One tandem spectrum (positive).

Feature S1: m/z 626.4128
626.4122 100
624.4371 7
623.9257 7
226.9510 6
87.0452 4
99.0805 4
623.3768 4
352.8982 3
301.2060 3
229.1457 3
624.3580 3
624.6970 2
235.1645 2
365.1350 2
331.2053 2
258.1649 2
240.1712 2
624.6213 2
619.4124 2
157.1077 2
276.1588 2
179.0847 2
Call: By mass alone: 157.1077 C6H13N4O+, 99.0805 C6H11O+. No confident formula. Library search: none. Observed at 469 s.

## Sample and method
Organism: Homo sapiens
Mass spectrometer: maXis
Preparation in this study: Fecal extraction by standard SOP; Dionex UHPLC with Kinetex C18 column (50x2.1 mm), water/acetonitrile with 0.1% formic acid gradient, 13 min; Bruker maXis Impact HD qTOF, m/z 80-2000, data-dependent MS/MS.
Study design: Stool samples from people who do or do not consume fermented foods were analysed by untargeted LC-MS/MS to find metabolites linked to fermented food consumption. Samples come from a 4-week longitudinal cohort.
Material: feces
Study: Danone fermentation study
Keywords: fecal, fermentation, fermented foods
MassIVE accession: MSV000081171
